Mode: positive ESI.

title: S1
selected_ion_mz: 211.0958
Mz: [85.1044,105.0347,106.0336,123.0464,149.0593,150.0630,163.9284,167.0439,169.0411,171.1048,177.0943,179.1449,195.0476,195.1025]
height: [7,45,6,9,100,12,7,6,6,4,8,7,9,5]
annotation: [null,"C7H5O+ benzoyl",null,null,"C9H9O2+ (piece *CCOC(=O)c1ccccc1)",null,null,null,null,null,null,null,null,null]
Annotation: Likely 2-(2-Hydroxyethoxy)ethyl benzoate, O=C(OCCOCCO)c1ccccc1 (C11H14O4, [M+H]+). Likely class: Benzene and substituted derivatives. This scan alone may not settle the call. Estimated probability 0.76. Elutes at 1.8 min.
Possible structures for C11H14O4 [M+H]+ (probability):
- 2-(2-Hydroxyethoxy)ethyl benzoate, O=C(OCCOCCO)c1ccccc1 76%
- something else 24%

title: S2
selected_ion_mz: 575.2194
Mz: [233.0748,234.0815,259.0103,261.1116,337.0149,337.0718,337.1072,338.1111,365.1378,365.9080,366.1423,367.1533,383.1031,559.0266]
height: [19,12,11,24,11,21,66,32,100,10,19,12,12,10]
annotation: [null,null,"C9H7O9+",null,null,null,null,null,null,null,null,null,null,null]
Annotation: C31H36NaO9+; most likely C31H36O9 as [M+Na]+. No structure assigned. This scan alone may not settle the call. Estimated probability 0.74. Elutes at 1.6 min.

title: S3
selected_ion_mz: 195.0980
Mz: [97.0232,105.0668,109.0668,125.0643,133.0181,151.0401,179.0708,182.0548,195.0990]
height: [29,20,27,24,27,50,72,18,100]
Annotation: Best ion formula, uncertain: C9H16NaO3+. This scan alone may not settle the call. Elutes at 2.2 min.

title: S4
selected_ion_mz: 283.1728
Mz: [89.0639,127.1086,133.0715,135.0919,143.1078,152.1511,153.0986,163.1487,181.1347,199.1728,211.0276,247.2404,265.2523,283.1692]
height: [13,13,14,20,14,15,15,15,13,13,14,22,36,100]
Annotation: By mass alone: 163.1487 C12H19+. Elutes at 2.1 min.

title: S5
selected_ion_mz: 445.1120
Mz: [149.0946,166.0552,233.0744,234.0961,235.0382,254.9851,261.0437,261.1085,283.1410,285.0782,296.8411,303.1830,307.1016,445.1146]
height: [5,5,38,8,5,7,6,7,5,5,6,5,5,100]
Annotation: Best ion formula, uncertain: C20H22NaO10+. Another ion of the same compound would help confirm this. Elutes at 1.8 min.

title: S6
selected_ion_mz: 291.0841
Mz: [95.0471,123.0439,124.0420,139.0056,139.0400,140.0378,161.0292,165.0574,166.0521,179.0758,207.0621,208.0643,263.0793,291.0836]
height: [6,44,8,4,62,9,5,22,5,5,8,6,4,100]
annotation: [null,"C7H7O2+",null,null,"C7H7O3+",null,null,null,null,null,null,null,null,"C15H15O6+ precursor"]
Annotation: C15H15O6+; most likely C15H14O6 as [M+H]+. No structure assigned. Estimated probability 0.90. Elutes at 2.0 min.
Possible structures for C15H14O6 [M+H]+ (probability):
- epicatechin, Oc1cc(O)c2c(c1)OC(c1ccc(O)c(O)c1)C(O)C2 32%
- 2-(2,3-dihydroxyphenyl)-3,4-dihydro-2H-chromene-3,5,7-triol, Oc1cc(O)c2c(c1)OC(c1cccc(O)c1O)C(O)C2 7%
- something else 61%

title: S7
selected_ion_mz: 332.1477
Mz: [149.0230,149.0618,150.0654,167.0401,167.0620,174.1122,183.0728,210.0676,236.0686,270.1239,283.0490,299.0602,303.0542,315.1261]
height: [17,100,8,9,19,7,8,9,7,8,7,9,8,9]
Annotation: Best ion formula, uncertain: C18H22NO5+. This scan alone may not settle the call. Much of the strong signal is not assigned to this ion. Elutes at 2.0 min.

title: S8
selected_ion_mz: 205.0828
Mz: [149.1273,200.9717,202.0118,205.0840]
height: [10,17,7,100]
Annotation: Best ion formula, uncertain: C10H14NaO3+. Another ion of the same compound would help confirm this. Elutes at 1.8 min.

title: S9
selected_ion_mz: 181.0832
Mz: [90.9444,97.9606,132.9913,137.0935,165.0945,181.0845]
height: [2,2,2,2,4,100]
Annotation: Best ion formula, uncertain: C10H13O3+. This scan alone may not settle the call. Elutes at 1.6 min.

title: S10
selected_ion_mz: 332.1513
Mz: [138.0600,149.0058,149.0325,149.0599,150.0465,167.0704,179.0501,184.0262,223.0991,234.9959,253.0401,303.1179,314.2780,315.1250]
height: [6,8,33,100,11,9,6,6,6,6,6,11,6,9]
annotation: [null,null,null,"C9H9O2+",null,"C9H11O3+","C13H7O+","C7H6NO5+",null,null,null,null,null,"C18H19O5+ (NH3 lost)"]
Annotation: Best ion formula, uncertain: C18H22NO5+. This scan alone may not settle the call. Estimated probability 0.86. Elutes at 2.1 min.

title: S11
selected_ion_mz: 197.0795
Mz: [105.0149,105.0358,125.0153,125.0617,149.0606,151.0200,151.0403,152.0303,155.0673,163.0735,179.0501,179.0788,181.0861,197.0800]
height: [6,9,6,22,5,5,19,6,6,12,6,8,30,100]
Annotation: Composition C10H13O4+; not identified further. This scan alone may not settle the call. Elutes at 2.2 min.

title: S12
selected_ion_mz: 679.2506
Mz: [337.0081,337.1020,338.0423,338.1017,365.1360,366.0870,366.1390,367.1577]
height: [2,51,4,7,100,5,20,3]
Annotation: Best ion formula, uncertain: C35H35N8O5S+. This scan alone may not settle the call. Estimated probability 0.61. Elutes at 1.5 min.
Possible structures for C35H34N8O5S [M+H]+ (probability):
- [C-]#[N+]C(=Cc1cc2c(s1)-c1ccc(N(C)CCOC(=O)NCc3ccc(COc4nc(N)nc5nc[nH]c45)cc3)cc1C2(C)C)C(=O)OC 16%
- COC(=O)C(C#N)=Cc1cc2c(s1)-c1ccc(N(C)CCOC(=O)NCc3ccc(COc4nc(N)nc5nc[nH]c45)cc3)cc1C2(C)C 7%
- something else 77%

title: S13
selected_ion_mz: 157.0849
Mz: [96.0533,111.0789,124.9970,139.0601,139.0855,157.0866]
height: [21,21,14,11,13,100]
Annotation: Best ion formula, uncertain: C8H13O3+. This scan alone may not settle the call. Elutes at 1.6 min.

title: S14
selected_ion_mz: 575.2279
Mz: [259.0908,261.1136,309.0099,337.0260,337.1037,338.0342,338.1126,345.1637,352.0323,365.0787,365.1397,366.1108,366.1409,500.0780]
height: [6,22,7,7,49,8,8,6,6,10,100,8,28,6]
annotation: [null,"C15H17O4+",null,null,null,null,null,null,null,null,null,null,null,null]
Annotation: C31H36NaO9+; most likely C31H36O9 as [M+Na]+. No structure assigned. Estimated probability 0.74. Elutes at 1.6 min.

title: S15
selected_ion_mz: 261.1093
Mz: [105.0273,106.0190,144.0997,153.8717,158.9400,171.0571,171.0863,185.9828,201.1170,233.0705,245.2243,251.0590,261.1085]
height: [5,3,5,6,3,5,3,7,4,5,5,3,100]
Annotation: Best ion formula, uncertain: C13H18NaO4+. Another ion of the same compound would help confirm this. Elutes at 2.0 min.

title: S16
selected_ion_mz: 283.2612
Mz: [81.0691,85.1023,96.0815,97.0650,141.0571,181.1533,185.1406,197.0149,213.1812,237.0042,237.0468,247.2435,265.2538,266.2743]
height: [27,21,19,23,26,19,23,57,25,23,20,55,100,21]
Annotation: Best ion formula, uncertain: C18H35O2+. Much of the strong signal is not assigned to this ion. Elutes at 1.6 min.

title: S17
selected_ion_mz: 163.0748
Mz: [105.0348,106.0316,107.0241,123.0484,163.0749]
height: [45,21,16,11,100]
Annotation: C10H11O2+; most likely C10H10O2 as [M+H]+. No structure assigned. Elutes at 2.1 min.

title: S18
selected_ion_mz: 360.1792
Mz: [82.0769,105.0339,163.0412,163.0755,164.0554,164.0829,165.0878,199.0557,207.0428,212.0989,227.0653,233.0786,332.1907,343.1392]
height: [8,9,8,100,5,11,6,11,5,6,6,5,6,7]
annotation: [null,"C7H5O+",null,"C10H11O2+","C5H10NO5+",null,null,null,null,null,null,"C13H13O4+",null,null]
Annotation: [M+NH4]+ of C20H22O5; probably Di(propylene glycol) dibenzoate, CC(COCC(C)OC(=O)c1ccccc1)OC(=O)c1ccccc1 or a near isomer. Likely class: Benzene and substituted derivatives. Estimated probability 0.79. Elutes at 1.6 min.
Possible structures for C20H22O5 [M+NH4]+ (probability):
- Di(propylene glycol) dibenzoate, CC(COCC(C)OC(=O)c1ccccc1)OC(=O)c1ccccc1 48%
- 2-(2-benzoyloxypropoxy)propyl benzoate, CC(COC(=O)c1ccccc1)OCC(C)OC(=O)c1ccccc1 21%
- 2-(1-benzoyloxypropan-2-yloxy)propyl benzoate, CC(COC(=O)c1ccccc1)OC(C)COC(=O)c1ccccc1 11%
- 3-(3-benzoyloxypropoxy)propyl benzoate, O=C(OCCCOCCCOC(=O)c1ccccc1)c1ccccc1 9%
- something else 11%

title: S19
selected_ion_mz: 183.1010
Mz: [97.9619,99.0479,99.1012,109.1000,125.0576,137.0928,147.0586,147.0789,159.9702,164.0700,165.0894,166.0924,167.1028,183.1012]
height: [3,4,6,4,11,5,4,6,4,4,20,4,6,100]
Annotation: Composition C10H15O3+; not identified further. Elutes at 1.9 min.

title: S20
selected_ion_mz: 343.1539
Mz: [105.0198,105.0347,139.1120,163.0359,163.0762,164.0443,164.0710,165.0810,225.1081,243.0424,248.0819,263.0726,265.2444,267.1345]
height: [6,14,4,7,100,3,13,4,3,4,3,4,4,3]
annotation: ["C3H5O4+","C7H5O+",null,null,"C10H11O2+",null,null,null,null,null,null,"C17H11O3+ (C3H12O2 lost)",null,null]
Annotation: Tentatively Di(propylene glycol) dibenzoate, CC(COCC(C)OC(=O)c1ccccc1)OC(=O)c1ccccc1 (C20H22O5, [M+H]+). This scan alone may not settle the call. Estimated probability 0.61. Elutes at 1.9 min.
Possible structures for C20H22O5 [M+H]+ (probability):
- Di(propylene glycol) dibenzoate, CC(COCC(C)OC(=O)c1ccccc1)OC(=O)c1ccccc1 61%
- 2-(2-benzoyloxypropoxy)propyl benzoate, CC(COC(=O)c1ccccc1)OCC(C)OC(=O)c1ccccc1 5%
- something else 34%

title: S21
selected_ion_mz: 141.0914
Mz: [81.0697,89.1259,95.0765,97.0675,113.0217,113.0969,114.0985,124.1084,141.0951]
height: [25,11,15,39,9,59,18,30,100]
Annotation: Mass differences fit CO to 113.0969, C2H4O2 to 81.0697. Elutes at 1.7 min.

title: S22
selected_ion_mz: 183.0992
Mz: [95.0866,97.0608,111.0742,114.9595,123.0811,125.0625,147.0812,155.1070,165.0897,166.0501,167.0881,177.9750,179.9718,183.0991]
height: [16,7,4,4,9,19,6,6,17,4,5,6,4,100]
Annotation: Mass differences fit H2O to 165.0897. Elutes at 2.0 min.

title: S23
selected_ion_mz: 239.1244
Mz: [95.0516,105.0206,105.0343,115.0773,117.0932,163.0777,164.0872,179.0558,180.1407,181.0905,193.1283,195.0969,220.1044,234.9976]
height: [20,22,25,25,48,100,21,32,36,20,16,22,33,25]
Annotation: Composition C13H19O4+; not identified further. This scan alone may not settle the call. Much of the strong signal is not assigned to this ion. Elutes at 2.2 min.

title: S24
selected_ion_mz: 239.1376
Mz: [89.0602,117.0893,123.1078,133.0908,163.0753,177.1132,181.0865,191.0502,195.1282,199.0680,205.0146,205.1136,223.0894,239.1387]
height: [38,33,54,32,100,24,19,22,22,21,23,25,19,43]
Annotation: Best ion formula, uncertain: C12H19N2O3+. The call may need more than this one scan. Elutes at 1.7 min.

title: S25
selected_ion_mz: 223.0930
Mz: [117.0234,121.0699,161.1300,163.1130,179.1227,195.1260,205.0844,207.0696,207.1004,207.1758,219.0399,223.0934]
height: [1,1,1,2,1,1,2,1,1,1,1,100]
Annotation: Best ion formula, uncertain: C10H16NaO4+. This scan alone may not settle the call. Elutes at 1.9 min.

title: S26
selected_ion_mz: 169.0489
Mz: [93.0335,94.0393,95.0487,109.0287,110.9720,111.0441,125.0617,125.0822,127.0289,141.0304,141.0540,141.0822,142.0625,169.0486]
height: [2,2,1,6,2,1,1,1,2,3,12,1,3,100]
annotation: ["C6H5O+ (C2H4O3 lost)",null,"C6H7O+ (C2H2O3 lost)","C6H5O2+ (C2H4O2 lost)",null,"C6H7O2+ (C2H2O2 lost)",null,null,null,null,"C7H9O3+ (CO lost)",null,null,"C8H9O4+ precursor"]
Annotation: C8H9O4+; most likely C8H8O4 as [M+H]+. No structure assigned. Estimated probability 0.88. Elutes at 2.1 min.
Possible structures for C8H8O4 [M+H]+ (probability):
- 3-hydroxy-4-methoxy-6-oxocyclohexa-2,4-diene-1-carbaldehyde, COC1=CC(=O)C(C=O)C=C1O 11%
- 2,6-Dimethoxyquinone, COC1=CC(=O)C=C(OC)C1=O 5%
- something else 84%

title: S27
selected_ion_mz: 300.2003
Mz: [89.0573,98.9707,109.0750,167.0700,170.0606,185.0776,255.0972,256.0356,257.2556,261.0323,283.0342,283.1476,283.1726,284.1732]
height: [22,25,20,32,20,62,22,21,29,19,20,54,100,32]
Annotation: Composition C12H30NO7+; not identified further. This scan alone may not settle the call. Much of the strong signal is not assigned to this ion. Elutes at 2.1 min.

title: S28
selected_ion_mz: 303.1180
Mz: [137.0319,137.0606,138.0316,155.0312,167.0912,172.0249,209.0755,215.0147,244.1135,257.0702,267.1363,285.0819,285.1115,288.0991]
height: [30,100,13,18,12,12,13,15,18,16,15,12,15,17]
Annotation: Formula candidates: C12H19N2O7+ 0.12. Elutes at 2.2 min.

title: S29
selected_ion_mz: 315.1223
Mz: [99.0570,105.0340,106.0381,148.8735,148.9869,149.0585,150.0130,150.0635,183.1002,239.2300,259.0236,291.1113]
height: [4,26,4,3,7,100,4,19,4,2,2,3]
annotation: [null,"C7H5O+",null,null,null,"C9H9O2+",null,null,"C10H15O3+",null,null,null]
Annotation: Tentatively Diethylene glycol dibenzoate, O=C(OCCOCCOC(=O)c1ccccc1)c1ccccc1 (C18H18O5, [M+H]+). This scan alone may not settle the call. Estimated probability 0.63. Elutes at 1.4 min.
Possible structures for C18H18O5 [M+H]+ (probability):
- Diethylene glycol dibenzoate, O=C(OCCOCCOC(=O)c1ccccc1)c1ccccc1 63%
- something else 37%

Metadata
Organism or sample type: Homo sapiens
Acquired on: maXis
Extract: 80% methanol
Clinical group: deceased
Method: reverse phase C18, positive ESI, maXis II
Treatment: decomposition of donor body outdoors
Material: skin swab
Dataset: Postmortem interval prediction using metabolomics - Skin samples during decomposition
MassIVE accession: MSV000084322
